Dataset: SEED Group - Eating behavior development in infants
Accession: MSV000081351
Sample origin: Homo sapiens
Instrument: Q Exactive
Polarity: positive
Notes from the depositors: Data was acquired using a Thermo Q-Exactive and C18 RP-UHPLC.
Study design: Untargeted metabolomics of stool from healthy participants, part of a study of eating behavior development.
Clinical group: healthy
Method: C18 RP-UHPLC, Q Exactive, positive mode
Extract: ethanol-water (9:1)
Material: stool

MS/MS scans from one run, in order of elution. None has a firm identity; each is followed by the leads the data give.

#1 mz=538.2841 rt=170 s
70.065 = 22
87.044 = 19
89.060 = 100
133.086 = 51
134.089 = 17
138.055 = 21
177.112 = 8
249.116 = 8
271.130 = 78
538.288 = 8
Best ion formula, uncertain: C22H45NNaO12+. Another ion of the same compound would help confirm this. Confidence 0.52.
Annotated peaks: 70.065 = C4H8N+; 87.044 = C4H7O2+; 89.060 = C4H9O2+; 138.055 = C7H8NO2+; 177.112 = C8H17O4+; 538.288 = C22H45NNaO12+ precursor

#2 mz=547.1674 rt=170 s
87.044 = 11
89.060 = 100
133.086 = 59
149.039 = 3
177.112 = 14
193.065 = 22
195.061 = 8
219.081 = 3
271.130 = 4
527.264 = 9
Low-mass fragments fit 89.060 C4H9O2+, 87.044 C4H7O2+. Commonly read as 89.060 (polyethylene glycol unit), though other structures fit.

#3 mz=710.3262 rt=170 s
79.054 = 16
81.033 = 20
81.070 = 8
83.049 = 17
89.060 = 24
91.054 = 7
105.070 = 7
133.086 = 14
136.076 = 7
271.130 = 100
Low-mass fragments fit 136.076 C8H10NO+, 105.070 C8H9+, 91.054 C7H7+, 89.060 C4H9O2+, 83.049 C5H7O+, 81.070 C6H9+, 81.033 C5H5O+, 79.054 C6H7+. Commonly read as 89.060 (polyethylene glycol unit), though other structures fit.

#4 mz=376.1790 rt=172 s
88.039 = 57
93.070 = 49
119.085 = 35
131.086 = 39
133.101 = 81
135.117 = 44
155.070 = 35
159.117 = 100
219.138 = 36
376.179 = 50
Best ion formula, uncertain: C17H30NO6S+. Confidence 0.78.
Annotated peaks: 88.039 = C3H6NO2+; 93.070 = C7H9+; 119.085 = C9H11+; 131.086 = C10H11+; 135.117 = C10H15+; 155.070 = C8H11O3+; 159.117 = C12H15+; 219.138 = C14H19O2+ (C3H11NO4S lost); 376.179 = C17H30NO6S+ precursor

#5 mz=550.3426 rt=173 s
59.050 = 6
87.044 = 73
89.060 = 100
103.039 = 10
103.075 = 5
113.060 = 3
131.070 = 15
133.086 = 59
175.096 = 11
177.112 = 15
Ion C23H52NO13+, likely [M+NH4]+ of C23H48O13; structure open. Confidence 0.88.
Annotated peaks: 59.050 = C3H7O+; 87.044 = C4H7O2+; 89.060 = C4H9O2+; 103.039 = C4H7O3+; 103.075 = C5H11O2+; 131.070 = C6H11O3+; 175.096 = C8H15O4+; 177.112 = C8H17O4+

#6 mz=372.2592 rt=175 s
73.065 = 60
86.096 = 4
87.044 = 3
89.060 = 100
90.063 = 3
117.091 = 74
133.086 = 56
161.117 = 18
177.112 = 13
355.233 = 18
Likely CCOCCOCCOCCOCCOCCOCCOCCO (C16H34O8, [M+NH4]+). Confidence 0.73.
Possible structures for C16H34O8 [M+NH4]+ (probability): 0.73 CCOCCOCCOCCOCCOCCOCCOCCO; 0.27 other
Annotated peaks: 73.065 = C4H9O+; 89.060 = C4H9O2+; 117.091 = C6H13O2+; 161.117 = C8H17O3+; 177.112 = C8H17O4+ (C8H21NO4 lost); 355.233 = C16H35O8+ (NH3 lost)

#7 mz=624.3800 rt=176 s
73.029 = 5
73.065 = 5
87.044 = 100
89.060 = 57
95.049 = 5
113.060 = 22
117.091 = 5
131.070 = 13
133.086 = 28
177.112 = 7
Low-mass fragments fit 131.070 C6H11O3+, 113.060 C6H9O2+, 89.060 C4H9O2+, 87.044 C4H7O2+, 73.065 C4H9O+. Commonly read as 89.060 (polyethylene glycol unit), though other structures fit.

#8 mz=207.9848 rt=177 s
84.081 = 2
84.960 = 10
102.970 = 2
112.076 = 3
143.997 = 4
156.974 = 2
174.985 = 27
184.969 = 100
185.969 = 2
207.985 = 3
Likely inorganic or metal-containing ion. Confidence 0.80.

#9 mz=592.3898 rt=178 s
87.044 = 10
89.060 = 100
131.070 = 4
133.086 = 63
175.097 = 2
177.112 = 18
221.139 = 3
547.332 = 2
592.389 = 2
Ion C26H58NO13+, likely [M+NH4]+ of C26H54O13; structure open. Confidence 0.77.
Possible structures for C26H54O13 [M+NH4]+ (probability): 0.43 CCOCCOCCOCCOCCOCCOCCOCCOCCOCCOCCOCCOCCO; 0.05 OCCOCCOCCOCCOCCOCCCCOCCOCCOCCOCCOCCOCCO; 0.52 other
Annotated peaks: 87.044 = C4H7O2+; 89.060 = C4H9O2+; 177.112 = C8H17O4+; 592.389 = C26H58NO13+ precursor

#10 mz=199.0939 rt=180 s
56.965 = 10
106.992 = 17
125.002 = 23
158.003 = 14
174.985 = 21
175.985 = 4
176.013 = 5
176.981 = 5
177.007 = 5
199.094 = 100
Best ion formula, uncertain: C8H16NaO4+.

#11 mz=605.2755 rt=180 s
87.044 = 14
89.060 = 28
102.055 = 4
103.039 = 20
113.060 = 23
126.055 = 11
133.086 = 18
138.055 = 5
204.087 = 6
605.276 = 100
Candidate ion formulas, none certain: C23H45N2O16+ (97% of fragment height). Assuming C23H45N2O16+: fragments: 204.087 C8H14NO5+, 138.055 C7H8NO2+, 126.055 C6H8NO2+, 113.060 C6H9O2+, 103.039 C4H7O3+, 102.055 C4H8NO2+, 89.060 C4H9O2+, 87.044 C4H7O2+.

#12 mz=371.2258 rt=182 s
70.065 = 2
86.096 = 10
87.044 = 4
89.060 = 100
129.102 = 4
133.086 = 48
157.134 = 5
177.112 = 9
Low-mass fragments fit 89.060 C4H9O2+, 86.096 C5H12N+. Commonly read as 89.060 (polyethylene glycol unit), though other structures fit.

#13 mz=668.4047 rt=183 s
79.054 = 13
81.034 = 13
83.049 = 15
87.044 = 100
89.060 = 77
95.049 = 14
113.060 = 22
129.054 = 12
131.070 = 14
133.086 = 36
Best ion formula, uncertain: C28H62NO16+. Another ion of the same compound would help confirm this. Confidence 0.73.
Annotated peaks: 79.054 = C6H7+; 81.034 = C5H5O+; 83.049 = C5H7O+; 87.044 = C4H7O2+; 89.060 = C4H9O2+; 95.049 = C6H7O+; 113.060 = C6H9O2+; 129.054 = C6H9O3+; 131.070 = C6H11O3+

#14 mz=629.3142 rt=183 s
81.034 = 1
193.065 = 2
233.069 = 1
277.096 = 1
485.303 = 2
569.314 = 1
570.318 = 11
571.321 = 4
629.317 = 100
Best ion formula, uncertain: C26H52NaO15+. The selected precursor is its M+2 isotope peak.

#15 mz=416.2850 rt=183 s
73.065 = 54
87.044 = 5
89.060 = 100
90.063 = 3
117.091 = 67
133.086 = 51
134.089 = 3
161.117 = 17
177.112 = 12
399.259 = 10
Likely 3,6,9,12,15,18,21,24-octaoxahexacosan-1-ol, CCOCCOCCOCCOCCOCCOCCOCCOCCO (C18H38O9, [M+NH4]+). Likely class: Organooxygen compounds. Confidence 0.74.
Possible structures for C18H38O9 [M+NH4]+ (probability): 0.74 3,6,9,12,15,18,21,24-octaoxahexacosan-1-ol, CCOCCOCCOCCOCCOCCOCCOCCOCCO; 0.26 other
Annotated peaks: 73.065 = C4H9O+; 87.044 = C4H7O2+; 89.060 = C4H9O2+; 117.091 = C6H13O2+; 161.117 = C8H17O3+; 177.112 = C8H17O4+; 399.259 = C18H39O9+ (NH3 lost)

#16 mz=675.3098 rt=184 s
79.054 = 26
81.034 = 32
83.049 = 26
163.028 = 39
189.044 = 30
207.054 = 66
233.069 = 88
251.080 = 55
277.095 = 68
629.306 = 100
Mass differences fit CH2O2 to 629.306. Low-mass fragments fit 83.049 C5H7O+, 81.034 C5H5O+, 79.054 C6H7+.

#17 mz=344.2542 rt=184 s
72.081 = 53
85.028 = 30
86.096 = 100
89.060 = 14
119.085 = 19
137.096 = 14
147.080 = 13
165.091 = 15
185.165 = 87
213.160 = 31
Tentatively Val-Leu-Ile, CCC(C)C(NC(=O)C(CC(C)C)NC(=O)C(N)C(C)C)C(=O)O or a related isomer (C17H33N3O4, [M+H]+). Confidence 0.51.
Possible structures for C17H33N3O4 [M+H]+ (probability): 0.06 Val-Ile-Ile, CCC(C)C(NC(=O)C(NC(=O)C(N)C(C)C)C(C)CC)C(=O)O; 0.04 Val-Ile-Leu, CCC(C)C(NC(=O)C(N)C(C)C)C(=O)NC(CC(C)C)C(=O)O; 0.03 Val-Leu-Ile, CCC(C)C(NC(=O)C(CC(C)C)NC(=O)C(N)C(C)C)C(=O)O; 0.87 other
Annotated peaks: 72.081 = C4H10N+; 85.028 = C4H5O2+; 86.096 = C5H12N+; 119.085 = C9H11+; 137.096 = C9H13O+; 147.080 = C10H11O+ (C7H23N3O3 lost); 165.091 = C10H13O2+ (C7H21N3O2 lost); 185.165 = C10H21N2O+ (C7H13NO3 lost); 213.160 = C11H21N2O2+ (C6H13NO2 lost)

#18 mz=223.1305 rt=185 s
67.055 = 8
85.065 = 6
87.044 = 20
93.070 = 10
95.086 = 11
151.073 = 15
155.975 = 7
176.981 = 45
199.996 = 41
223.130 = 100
Best ion formula, uncertain: C11H20NaO3+. This scan alone may not settle the call.

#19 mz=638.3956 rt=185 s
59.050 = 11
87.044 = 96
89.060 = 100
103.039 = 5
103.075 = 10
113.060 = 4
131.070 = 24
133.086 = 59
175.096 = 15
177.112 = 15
Ion C27H60NO15+, likely [M+NH4]+ of C27H56O15; structure open. Confidence 0.72.
Annotated peaks: 59.050 = C3H7O+; 87.044 = C4H7O2+; 89.060 = C4H9O2+; 103.039 = C4H7O3+; 103.075 = C5H11O2+; 113.060 = C6H9O2+; 131.070 = C6H11O3+; 175.096 = C8H15O4+; 177.112 = C8H17O4+

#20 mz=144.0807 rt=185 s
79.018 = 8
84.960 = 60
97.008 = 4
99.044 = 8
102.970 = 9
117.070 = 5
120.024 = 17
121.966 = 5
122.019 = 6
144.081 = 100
Composition C10H10N+; not identified further. Another ion of the same compound would help confirm this.

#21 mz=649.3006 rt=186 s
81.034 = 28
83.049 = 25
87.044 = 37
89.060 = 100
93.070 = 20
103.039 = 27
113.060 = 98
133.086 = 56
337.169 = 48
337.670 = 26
Low-mass fragments fit 113.060 C6H9O2+, 103.039 C4H7O3+, 93.070 C7H9+, 89.060 C4H9O2+, 87.044 C4H7O2+, 83.049 C5H7O+, 81.034 C5H5O+. Commonly read as 89.060 (polyethylene glycol unit), though other structures fit.

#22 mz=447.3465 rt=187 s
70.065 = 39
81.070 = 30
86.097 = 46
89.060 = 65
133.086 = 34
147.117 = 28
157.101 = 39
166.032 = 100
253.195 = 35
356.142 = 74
Low-mass fragments fit 157.101 C12H13+, 147.117 C11H15+, 89.060 C4H9O2+, 86.097 C5H12N+, 81.070 C6H9+, 70.065 C4H8N+. Commonly read as 89.060 (polyethylene glycol unit), 86.097 (leucine or isoleucine immonium), 70.065 (proline immonium), though other structures fit.

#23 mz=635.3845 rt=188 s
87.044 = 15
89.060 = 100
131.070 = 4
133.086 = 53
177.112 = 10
Likely HO-PEG14-OH, OCCOCCOCCOCCOCCOCCOCCOCCOCCOCCOCCOCCOCCOCCO (C28H58O15, [M+H]+). Likely class: Organooxygen compounds. Confidence 0.83.
Possible structures for C28H58O15 [M+H]+ (probability): 0.83 HO-PEG14-OH, OCCOCCOCCOCCOCCOCCOCCOCCOCCOCCOCCOCCOCCOCCO; 0.17 other
Annotated peaks: 87.044 = C4H7O2+; 89.060 = C4H9O2+; 177.112 = C8H17O4+

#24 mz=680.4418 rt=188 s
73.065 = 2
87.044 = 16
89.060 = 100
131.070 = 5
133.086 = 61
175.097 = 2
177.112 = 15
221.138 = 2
Ion C30H66NO15+, likely [M+NH4]+ of C30H62O15; structure open. Confidence 0.87.
Possible structures for C30H62O15 [M+NH4]+ (probability): 0.43 CCOCCOCCOCCOCCOCCOCCOCCOCCOCCOCCOCCOCCOCCOCCO; 0.17 OCCOCCOCCOCCOCCOCCOCCCCOCCOCCOCCOCCOCCOCCOCCO; 0.40 other
Annotated peaks: 87.044 = C4H7O2+; 89.060 = C4H9O2+; 131.070 = C6H11O3+; 177.112 = C8H17O4+

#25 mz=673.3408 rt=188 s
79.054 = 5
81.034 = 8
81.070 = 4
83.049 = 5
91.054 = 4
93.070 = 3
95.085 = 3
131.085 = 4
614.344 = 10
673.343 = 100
Best ion formula, uncertain: C28H58KO15+. Another ion of the same compound would help confirm this. Confidence 0.72.
Annotated peaks: 79.054 = C6H7+; 81.034 = C5H5O+; 81.070 = C6H9+; 83.049 = C5H7O+; 91.054 = C7H7+; 93.070 = C7H9+; 95.085 = C7H11+; 131.085 = C10H11+; 673.343 = C28H58KO15+ precursor

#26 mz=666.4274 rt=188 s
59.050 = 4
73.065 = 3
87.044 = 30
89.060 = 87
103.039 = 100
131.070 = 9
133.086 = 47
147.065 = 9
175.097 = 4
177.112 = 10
Ion C29H64NO15+, likely [M+NH4]+ of C29H60O15; structure open. Confidence 0.78.
Possible structures for C29H60O15 [M+NH4]+ (probability): 0.16 COCCOCCOCCOCCOCCOCCOCCOCCOCCOCCOCCOCCOCCOCCO; 0.06 OCCOCCOCCOCCOCCOCCOCCCOCCOCCOCCOCCOCCOCCOCCO (in silico); 0.78 other
Annotated peaks: 59.050 = C3H7O+; 87.044 = C4H7O2+; 89.060 = C4H9O2+; 103.039 = C4H7O3+; 131.070 = C6H11O3+; 147.065 = C6H11O4+; 177.112 = C8H17O4+

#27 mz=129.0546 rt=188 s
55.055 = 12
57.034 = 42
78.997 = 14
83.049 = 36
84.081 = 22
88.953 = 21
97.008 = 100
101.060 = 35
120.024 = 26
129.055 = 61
Mass differences fit CO to 101.060, CH2O2 to 83.049, C2H2O3 to 55.055. Low-mass fragments fit 101.060 C5H9O2+, 83.049 C5H7O+, 57.034 C3H5O+, 55.055 C4H7+.

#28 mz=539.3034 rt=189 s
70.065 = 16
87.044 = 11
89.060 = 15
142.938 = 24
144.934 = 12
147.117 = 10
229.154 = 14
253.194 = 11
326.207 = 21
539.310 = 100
Low-mass fragments fit 147.117 C11H15+, 89.060 C4H9O2+, 87.044 C4H7O2+, 70.065 C4H8N+. Commonly read as 89.060 (polyethylene glycol unit), 70.065 (proline immonium), though other structures fit.

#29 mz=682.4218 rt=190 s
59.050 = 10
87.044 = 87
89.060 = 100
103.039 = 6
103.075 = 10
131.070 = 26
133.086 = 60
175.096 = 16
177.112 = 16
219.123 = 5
Ion C29H64NO16+, likely [M+NH4]+ of C29H60O16; structure open. Confidence 0.76.
Annotated peaks: 59.050 = C3H7O+; 87.044 = C4H7O2+; 89.060 = C4H9O2+; 103.039 = C4H7O3+; 103.075 = C5H11O2+; 131.070 = C6H11O3+; 175.096 = C8H15O4+; 177.112 = C8H17O4+; 219.123 = C10H19O5+

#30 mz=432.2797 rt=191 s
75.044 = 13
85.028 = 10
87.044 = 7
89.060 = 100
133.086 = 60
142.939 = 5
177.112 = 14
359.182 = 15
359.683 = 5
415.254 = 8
Likely Nonaethylene glycol, OCCOCCOCCOCCOCCOCCOCCOCCOCCO (C18H38O10, [M+NH4]+). Confidence 0.84.
Possible structures for C18H38O10 [M+NH4]+ (probability): 0.84 Nonaethylene glycol, OCCOCCOCCOCCOCCOCCOCCOCCOCCO; 0.16 other
Annotated peaks: 75.044 = C3H7O2+; 85.028 = C4H5O2+; 87.044 = C4H7O2+; 89.060 = C4H9O2+; 177.112 = C8H17O4+; 415.254 = C18H39O10+ (NH3 lost)

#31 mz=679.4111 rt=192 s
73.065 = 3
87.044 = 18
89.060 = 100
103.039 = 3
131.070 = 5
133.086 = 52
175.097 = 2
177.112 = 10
Likely HO-PEG15-OH, OCCOCCOCCOCCOCCOCCOCCOCCOCCOCCOCCOCCOCCOCCOCCO (C30H62O16, [M+H]+). Confidence 0.86.
Possible structures for C30H62O16 [M+H]+ (probability): 0.86 HO-PEG15-OH, OCCOCCOCCOCCOCCOCCOCCOCCOCCOCCOCCOCCOCCOCCOCCO; 0.14 other
Annotated peaks: 87.044 = C4H7O2+; 89.060 = C4H9O2+; 131.070 = C6H11O3+; 177.112 = C8H17O4+

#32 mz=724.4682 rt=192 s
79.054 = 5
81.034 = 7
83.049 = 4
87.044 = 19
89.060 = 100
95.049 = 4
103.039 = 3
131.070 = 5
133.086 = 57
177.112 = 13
Best ion formula, uncertain: C32H70NO16+. Confidence 0.59.
Possible structures for C32H66O16 [M+NH4]+ (probability): 0.11 OCCOCCOCCOCCOCCOCCOCCOCCCCOCCOCCOCCOCCOCCOCCOCCO (in silico); 0.04 CCOCCOCCOCCOCCOCCOCCOCCOCCOCCOCCOCCOCCOCCOCCOCCO; 0.85 other
Annotated peaks: 79.054 = C6H7+; 81.034 = C5H5O+; 83.049 = C5H7O+; 87.044 = C4H7O2+; 89.060 = C4H9O2+; 131.070 = C6H11O3+; 177.112 = C8H17O4+

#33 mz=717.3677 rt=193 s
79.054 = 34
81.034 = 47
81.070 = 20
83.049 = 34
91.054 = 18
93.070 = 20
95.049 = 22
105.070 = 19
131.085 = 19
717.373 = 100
Candidate ion formulas, none certain: C35H57O15+ (95% of fragment height). The first would be C35H56O15 as [M+H]+. Assuming C35H57O15+: fragment formulas: 131.085 C10H11+, 105.070 C8H9+, 95.049 C6H7O+, 93.070 C7H9+, 91.054 C7H7+, 83.049 C5H7O+, 81.070 C6H9+, 81.034 C5H5O+, 79.054 C6H7+.

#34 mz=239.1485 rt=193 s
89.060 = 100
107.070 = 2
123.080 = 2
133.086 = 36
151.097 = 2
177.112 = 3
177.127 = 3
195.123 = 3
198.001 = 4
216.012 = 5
Likely pentaethylene glycol, OCCOCCOCCOCCOCCO (C10H22O6, [M+H]+). Confidence 0.85.
Possible structures for C10H22O6 [M+H]+ (probability): 0.85 pentaethylene glycol, OCCOCCOCCOCCOCCO; 0.15 other
Annotated peaks: 89.060 = C4H9O2+ (C6H14O4 lost)
